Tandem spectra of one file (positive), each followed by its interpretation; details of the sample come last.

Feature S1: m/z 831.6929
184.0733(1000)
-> Likely formula C47H95N2O7P ([M+H]+, ion C47H96N2O7P+). RT 22.4 min.
Peaks: 184.0733 C5H15NO4P+

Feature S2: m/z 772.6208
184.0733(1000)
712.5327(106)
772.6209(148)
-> A weak lead: PC O-36:2, C44H86NO7P, [M+H]+. RT 22.6 min.
Peaks: 184.0733 C5H15NO4P+; 772.6209 C44H87NO7P+ precursor

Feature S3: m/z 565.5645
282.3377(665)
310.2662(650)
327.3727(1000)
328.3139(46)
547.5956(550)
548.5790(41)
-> Ion formula C36H73N2O2+; adduct and structure open. This scan alone may not settle the call. RT 22.6 min.

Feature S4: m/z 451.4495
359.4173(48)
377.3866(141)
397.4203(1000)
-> Tentative composition C30H59O2+. Another ion of the same compound would help confirm this. RT 22.9 min.

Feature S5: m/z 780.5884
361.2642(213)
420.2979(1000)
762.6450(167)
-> Tentative composition C45H83NO7P+. RT 22.9 min.

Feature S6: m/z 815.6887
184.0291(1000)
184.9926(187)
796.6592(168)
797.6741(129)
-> A weak lead: SM 42:2;O2, C47H93N2O6P, [M+H]+. The selected precursor is its M+2 isotope peak. RT 23.0 min.

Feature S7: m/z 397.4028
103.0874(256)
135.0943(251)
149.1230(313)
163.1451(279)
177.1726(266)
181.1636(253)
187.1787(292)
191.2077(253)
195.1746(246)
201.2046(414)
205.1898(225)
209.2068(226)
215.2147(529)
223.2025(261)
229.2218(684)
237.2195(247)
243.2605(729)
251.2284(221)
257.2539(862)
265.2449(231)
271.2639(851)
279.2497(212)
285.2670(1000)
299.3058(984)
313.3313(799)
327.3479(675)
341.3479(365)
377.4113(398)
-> Tentative composition C26H53O2+. Much of the strong signal is not assigned to this ion. RT 23.0 min.

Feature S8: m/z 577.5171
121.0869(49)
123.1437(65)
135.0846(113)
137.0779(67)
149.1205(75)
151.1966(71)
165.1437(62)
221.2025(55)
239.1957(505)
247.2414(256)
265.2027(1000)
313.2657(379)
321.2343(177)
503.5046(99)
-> Tentative composition C37H69O4+. This scan alone may not settle the call. RT 23.2 min.

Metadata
Species: Homo sapiens
Method: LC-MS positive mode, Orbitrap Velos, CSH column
Material: plasma
Extract: modified Folch chloroform/methanol
Dataset: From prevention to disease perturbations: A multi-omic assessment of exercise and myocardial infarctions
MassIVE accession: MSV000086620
